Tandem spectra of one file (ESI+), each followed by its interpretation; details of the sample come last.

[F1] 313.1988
313.1951, 44 / 311.2591, 4 / 310.9811, 4 / 299.0238, 6 / 281.0261, 4 / 271.9994, 4 / 265.2522, 7 / 259.9517, 4 / 233.0682, 4 / 221.0293, 5 / 218.9424, 4 / 208.9139, 4 / 198.0932, 6 / 195.0977, 6 / 175.1123, 4 / 168.0380, 4 / 150.0604, 4 / 149.0604, 100 C9H9O2+ / 136.9359, 5 / 134.0654, 6 / 105.0321, 13 / 77.0377, 4 C6H5+
Result: Tentative composition C17H29O5+. A better scan would help confirm this. Confidence 0.84. Elutes at 4.0 min.
Chance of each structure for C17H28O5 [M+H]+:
- Arteether, CCOC1OC2OC3(C)CCC4C(C)CCC(C1C)C24OO3 18%
- 7-O-methylkoninginin D, CCCCCCC(O)C1CC(OC)C2=C(O1)C(O)CCC2=O 3%
- not listed 79%

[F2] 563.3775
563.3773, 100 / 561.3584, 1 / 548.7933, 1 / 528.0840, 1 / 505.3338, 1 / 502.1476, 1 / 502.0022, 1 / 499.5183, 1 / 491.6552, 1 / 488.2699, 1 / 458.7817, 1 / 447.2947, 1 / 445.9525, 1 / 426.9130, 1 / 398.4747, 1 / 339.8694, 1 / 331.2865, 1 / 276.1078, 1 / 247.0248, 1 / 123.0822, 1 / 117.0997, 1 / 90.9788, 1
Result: Composition C27H56NaO10+; not identified further. Another ion of the same compound would help confirm this. Elutes at 4.6 min.

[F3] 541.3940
541.4007, 19 C27H57O10+ (precursor) / 520.9793, 7 / 492.8792, 8 / 490.9731, 6 / 483.2311, 7 / 476.4733, 10 / 475.5112, 7 / 449.0333, 6 / 439.6917, 7 / 435.3849, 7 / 425.3136, 10 C21H45O8+ / 349.2591, 8 C18H37O6+ / 348.9491, 7 / 346.4184, 6 / 291.2195, 7 / 233.1774, 49 / 176.1354, 6 / 175.1322, 100 C9H19O3+ / 143.0835, 6 / 138.9143, 8 / 117.0909, 98 C6H13O2+ / 115.0780, 6
Result: [M+H]+ of C27H56O10, probably PPG (9), CC(O)COC(C)COC(C)COC(C)COC(C)COC(C)COC(C)COC(C)COC(C)CO. Class: Organooxygen compounds. Confidence 0.83. Elutes at 4.6 min.
Chance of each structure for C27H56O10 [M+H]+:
- PPG (9), CC(O)COC(C)COC(C)COC(C)COC(C)COC(C)COC(C)COC(C)COC(C)CO 83%
- not listed 17%

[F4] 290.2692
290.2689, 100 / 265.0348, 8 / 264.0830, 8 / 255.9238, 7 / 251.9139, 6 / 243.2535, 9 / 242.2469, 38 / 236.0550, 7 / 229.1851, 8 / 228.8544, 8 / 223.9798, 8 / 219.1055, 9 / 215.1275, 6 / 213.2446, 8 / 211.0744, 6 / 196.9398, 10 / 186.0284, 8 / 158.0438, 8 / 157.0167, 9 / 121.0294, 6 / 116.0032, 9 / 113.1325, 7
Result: Tentative composition C16H36NO3+. Elutes at 4.7 min.

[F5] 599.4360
561.0546, 8 / 558.9810, 9 / 557.0067, 8 / 488.8659, 8 / 465.3077, 8 / 449.0325, 10 / 429.5121, 13 / 418.3330, 11 / 367.2426, 8 / 349.2539, 9 / 337.1062, 8 / 327.2043, 9 / 323.0080, 10 / 320.0462, 9 / 283.0923, 10 / 235.8694, 8 / 233.1738, 27 C12H25O4+ / 222.9474, 10 / 175.1343, 67 C9H19O3+ / 149.0979, 9 / 118.1110, 9 / 117.0914, 100 C6H13O2+
Result: Tentatively PPG (10), CC(O)COC(C)COC(C)COC(C)COC(C)COC(C)COC(C)COC(C)COC(C)COC(C)CO (C30H62O11, [M+H]+). Class: Organooxygen compounds. Confidence 0.52. Elutes at 4.8 min.
Chance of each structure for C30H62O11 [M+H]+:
- PPG (10), CC(O)COC(C)COC(C)COC(C)COC(C)COC(C)COC(C)COC(C)COC(C)COC(C)CO 52%
- CC(O)COC(C)COC(C)COC(C)COC(C)COCC(C)OCC(C)OCC(C)OCC(C)OCC(C)O 18%
- not listed 30%

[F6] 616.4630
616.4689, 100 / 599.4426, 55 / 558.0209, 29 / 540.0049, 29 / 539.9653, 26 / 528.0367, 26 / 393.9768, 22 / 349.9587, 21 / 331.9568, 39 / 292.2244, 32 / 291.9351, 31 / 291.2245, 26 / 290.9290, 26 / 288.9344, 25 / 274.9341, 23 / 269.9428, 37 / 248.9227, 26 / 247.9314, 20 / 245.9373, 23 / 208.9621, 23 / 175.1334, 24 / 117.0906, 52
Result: Composition C30H66NO11+; not identified further. A better scan would help confirm this. Some main peaks are unassigned, so the spectrum may be mixed. Elutes at 4.8 min.

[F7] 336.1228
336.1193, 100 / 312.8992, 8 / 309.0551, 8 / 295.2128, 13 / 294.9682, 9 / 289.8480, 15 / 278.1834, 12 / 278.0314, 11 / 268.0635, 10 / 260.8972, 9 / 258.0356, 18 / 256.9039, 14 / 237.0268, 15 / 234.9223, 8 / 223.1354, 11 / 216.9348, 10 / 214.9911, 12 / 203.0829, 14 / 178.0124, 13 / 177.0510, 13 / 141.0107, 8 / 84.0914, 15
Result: Composition C18H19NNaO4+; not identified further. Another ion of the same compound would help confirm this. Elutes at 4.9 min.

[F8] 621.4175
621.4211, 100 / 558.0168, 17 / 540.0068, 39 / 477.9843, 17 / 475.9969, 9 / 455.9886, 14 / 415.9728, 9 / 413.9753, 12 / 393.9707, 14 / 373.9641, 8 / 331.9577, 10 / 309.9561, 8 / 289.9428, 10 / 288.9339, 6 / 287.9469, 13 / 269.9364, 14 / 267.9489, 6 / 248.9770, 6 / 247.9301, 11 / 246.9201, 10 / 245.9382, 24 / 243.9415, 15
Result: Composition C30H62NaO11+; not identified further. Another ion of the same compound would help confirm this. Some main peaks are unassigned, so the spectrum may be mixed. Elutes at 4.9 min.

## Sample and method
Instrument: impact
Method: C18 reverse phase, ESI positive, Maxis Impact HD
Run type: blank
Data set: Malawi Legume Study
MassIVE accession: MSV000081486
